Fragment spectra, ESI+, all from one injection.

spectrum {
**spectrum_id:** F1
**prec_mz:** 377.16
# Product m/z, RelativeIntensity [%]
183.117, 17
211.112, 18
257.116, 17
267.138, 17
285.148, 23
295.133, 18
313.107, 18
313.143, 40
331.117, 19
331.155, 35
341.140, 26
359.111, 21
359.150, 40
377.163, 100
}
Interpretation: No confident formula. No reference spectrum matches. Retention 286 s.

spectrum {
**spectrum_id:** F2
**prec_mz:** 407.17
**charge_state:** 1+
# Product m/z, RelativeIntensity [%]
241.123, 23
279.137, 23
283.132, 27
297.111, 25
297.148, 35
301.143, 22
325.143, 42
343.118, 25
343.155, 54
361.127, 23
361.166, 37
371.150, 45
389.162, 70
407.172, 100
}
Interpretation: No confident formula. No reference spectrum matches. Retention 296 s.

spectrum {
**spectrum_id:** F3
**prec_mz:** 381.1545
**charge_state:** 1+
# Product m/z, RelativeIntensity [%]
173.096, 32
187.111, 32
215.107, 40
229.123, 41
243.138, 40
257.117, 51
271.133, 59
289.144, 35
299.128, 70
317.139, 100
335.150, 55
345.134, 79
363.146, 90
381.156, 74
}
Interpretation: No confident formula. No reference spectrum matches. Retention 285 s.

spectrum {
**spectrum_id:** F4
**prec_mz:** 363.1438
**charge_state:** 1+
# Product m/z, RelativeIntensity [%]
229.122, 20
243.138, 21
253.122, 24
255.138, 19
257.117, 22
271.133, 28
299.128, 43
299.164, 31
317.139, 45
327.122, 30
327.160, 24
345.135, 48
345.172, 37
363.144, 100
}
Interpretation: No confident formula. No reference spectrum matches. Retention 293 s.

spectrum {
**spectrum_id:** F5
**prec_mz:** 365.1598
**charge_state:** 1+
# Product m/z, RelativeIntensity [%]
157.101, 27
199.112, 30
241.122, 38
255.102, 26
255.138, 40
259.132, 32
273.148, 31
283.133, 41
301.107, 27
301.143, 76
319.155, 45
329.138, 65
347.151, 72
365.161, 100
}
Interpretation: By mass alone: 157.101 C12H13+. No confident formula. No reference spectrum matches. Retention 299 s.

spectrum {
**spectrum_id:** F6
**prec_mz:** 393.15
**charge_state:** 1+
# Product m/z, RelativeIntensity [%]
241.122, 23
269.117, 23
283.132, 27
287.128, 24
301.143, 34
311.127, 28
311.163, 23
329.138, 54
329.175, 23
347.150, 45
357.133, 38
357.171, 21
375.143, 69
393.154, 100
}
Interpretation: Reads as calcium adduct ion (CaC15H31NO6S+). Confidence 0.52. Retention 299 s.

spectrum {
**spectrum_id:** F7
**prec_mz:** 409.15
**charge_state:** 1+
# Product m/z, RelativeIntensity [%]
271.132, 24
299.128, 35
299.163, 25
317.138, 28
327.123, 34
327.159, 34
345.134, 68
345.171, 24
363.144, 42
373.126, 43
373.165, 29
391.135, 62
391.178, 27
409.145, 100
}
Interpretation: No confident formula. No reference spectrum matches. Retention 296 s.

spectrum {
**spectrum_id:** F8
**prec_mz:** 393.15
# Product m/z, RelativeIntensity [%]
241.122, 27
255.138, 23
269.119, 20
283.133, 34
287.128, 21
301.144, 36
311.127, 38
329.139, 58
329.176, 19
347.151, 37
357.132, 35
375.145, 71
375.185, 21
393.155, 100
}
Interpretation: Reads as calcium adduct ion (CaC15H31NO6S+). Confidence 0.52. Retention 287 s.

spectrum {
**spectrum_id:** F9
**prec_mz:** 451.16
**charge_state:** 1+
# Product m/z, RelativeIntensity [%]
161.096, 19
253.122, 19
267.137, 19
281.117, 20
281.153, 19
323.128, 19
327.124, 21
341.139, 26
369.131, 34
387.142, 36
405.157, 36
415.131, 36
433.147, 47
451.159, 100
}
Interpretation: No confident formula. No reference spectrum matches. Retention 281 s.

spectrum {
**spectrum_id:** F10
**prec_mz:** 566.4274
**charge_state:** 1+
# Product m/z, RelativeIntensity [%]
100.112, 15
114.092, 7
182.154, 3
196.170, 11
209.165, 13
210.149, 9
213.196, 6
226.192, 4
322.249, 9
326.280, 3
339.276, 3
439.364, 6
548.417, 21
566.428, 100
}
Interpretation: By mass alone: 114.092 C6H12NO+, 100.112 C6H14N+. No confident formula. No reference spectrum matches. Retention 297 s.

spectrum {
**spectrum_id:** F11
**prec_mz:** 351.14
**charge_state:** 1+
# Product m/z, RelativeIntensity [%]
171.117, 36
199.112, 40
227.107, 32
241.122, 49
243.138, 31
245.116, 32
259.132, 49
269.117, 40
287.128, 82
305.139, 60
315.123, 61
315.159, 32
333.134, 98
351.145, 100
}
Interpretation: Reads as calcium adduct ion (CaC18H28O2Cl+). Confidence 0.57. Retention 284 s.

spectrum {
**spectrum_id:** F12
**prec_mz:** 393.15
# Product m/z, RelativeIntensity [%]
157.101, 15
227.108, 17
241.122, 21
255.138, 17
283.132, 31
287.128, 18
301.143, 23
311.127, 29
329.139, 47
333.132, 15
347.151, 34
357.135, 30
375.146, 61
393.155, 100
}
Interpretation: Reads as calcium adduct ion (CaC15H31NO6S+). Confidence 0.68. Retention 281 s.

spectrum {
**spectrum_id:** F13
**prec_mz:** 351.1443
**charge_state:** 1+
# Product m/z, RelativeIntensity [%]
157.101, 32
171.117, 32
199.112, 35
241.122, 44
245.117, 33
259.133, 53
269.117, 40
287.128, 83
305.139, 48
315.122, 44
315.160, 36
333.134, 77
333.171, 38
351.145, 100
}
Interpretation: By mass alone: 171.117 C13H15+, 157.101 C12H13+. No confident formula. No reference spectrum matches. Retention 295 s.

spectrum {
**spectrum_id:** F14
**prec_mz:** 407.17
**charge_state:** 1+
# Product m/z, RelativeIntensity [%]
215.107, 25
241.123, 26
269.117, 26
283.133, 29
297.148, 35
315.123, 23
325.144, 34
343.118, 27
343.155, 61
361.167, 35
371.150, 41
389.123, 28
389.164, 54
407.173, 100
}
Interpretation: No confident formula. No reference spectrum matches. Retention 288 s.

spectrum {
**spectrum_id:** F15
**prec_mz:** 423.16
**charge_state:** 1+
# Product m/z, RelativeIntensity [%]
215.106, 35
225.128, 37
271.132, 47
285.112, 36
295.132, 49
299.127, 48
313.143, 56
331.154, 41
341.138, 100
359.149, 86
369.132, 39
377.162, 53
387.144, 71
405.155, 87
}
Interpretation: Reads as calcium adduct ion (CaC16H33NO7S+). This scan alone may not settle the call. Confidence 0.80. Retention 291 s.

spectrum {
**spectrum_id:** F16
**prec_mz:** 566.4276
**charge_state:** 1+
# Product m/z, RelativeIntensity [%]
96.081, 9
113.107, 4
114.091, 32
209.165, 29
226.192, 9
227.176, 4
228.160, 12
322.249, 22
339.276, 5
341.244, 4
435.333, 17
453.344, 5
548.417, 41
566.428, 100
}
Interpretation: By mass alone: 114.091 C6H12NO+, 113.107 C6H13N2+, 96.081 C6H10N+. No confident formula. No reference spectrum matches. Retention 284 s.

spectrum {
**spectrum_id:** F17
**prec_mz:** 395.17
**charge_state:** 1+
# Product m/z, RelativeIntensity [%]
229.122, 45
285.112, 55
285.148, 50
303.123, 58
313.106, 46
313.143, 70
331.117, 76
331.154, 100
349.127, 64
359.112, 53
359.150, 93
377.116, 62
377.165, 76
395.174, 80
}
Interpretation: No confident formula. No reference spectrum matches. Retention 279 s.

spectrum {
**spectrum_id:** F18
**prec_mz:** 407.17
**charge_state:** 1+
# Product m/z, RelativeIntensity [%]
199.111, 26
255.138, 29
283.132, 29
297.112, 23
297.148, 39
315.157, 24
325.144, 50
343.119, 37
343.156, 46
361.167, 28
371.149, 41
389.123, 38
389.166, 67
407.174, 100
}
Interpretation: No confident formula. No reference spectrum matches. Retention 283 s.

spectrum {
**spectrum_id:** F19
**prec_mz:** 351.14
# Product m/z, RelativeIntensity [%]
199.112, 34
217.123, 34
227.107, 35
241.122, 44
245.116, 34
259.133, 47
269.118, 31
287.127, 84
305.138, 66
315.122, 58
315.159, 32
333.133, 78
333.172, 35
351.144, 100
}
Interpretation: No confident formula. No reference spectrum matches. Retention 301 s.

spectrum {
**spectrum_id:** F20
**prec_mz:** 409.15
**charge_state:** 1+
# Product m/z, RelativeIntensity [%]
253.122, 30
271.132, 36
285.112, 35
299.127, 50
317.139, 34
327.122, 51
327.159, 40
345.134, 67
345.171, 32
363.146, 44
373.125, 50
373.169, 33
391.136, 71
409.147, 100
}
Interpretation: No confident formula. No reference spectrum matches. Retention 288 s.

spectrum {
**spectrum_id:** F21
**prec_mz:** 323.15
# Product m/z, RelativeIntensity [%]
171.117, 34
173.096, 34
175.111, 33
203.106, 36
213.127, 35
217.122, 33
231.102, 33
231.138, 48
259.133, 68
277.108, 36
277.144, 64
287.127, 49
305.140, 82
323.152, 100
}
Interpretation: By mass alone: 171.117 C13H15+. No confident formula. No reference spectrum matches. Retention 296 s.

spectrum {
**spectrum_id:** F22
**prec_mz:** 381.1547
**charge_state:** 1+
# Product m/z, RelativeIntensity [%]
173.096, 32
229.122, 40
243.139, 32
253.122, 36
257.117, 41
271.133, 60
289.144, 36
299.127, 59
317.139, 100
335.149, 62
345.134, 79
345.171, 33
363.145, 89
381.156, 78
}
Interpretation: No confident formula. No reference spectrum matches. Retention 297 s.

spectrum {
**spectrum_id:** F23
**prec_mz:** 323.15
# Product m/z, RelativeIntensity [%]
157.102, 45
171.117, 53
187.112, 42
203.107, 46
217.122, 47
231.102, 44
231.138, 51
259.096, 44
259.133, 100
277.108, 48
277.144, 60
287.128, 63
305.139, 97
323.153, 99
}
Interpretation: By mass alone: 171.117 C13H15+, 157.102 C12H13+. No confident formula. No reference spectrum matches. Retention 290 s.

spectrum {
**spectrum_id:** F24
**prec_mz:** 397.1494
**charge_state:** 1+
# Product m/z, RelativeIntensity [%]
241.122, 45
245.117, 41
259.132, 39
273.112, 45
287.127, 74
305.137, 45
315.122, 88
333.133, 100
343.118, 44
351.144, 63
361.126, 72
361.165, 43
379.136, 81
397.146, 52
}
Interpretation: No confident formula. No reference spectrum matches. Retention 285 s.

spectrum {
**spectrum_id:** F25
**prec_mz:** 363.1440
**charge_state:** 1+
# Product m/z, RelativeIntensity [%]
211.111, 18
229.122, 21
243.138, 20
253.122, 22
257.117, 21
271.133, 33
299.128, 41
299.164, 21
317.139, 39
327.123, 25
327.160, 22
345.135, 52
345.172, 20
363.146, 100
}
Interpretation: No confident formula. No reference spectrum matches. Retention 286 s.

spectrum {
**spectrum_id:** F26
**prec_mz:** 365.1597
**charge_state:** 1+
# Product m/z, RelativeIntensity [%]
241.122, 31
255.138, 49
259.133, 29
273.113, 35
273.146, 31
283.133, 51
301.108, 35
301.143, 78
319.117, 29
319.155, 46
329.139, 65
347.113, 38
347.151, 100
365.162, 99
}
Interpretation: No confident formula. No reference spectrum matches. Retention 292 s.

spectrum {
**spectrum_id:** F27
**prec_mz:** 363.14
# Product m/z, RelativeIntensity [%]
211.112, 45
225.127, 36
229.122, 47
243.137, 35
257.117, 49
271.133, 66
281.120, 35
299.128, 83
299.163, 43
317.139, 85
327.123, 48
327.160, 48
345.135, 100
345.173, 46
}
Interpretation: No confident formula. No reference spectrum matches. Retention 279 s.

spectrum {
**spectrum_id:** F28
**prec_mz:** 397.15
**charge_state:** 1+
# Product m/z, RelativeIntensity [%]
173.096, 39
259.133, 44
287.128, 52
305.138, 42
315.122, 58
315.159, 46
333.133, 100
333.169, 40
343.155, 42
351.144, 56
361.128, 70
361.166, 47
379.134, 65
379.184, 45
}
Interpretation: No confident formula. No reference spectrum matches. Retention 299 s.

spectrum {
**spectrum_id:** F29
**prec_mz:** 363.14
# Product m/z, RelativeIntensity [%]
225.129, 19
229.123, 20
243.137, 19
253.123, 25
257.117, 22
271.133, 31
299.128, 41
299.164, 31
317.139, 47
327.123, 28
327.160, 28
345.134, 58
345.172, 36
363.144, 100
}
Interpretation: No confident formula. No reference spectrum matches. Retention 301 s.

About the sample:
Source given for the study: environmental samples
Instrument: Q Exactive
Preparation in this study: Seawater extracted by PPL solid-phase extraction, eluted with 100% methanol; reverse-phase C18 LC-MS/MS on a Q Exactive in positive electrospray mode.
This injection: method: C18 reverse phase, positive ESI, Q Exactive; material: seawater dissolved organic matter; extract: PPL solid-phase extraction, methanol elution
Project: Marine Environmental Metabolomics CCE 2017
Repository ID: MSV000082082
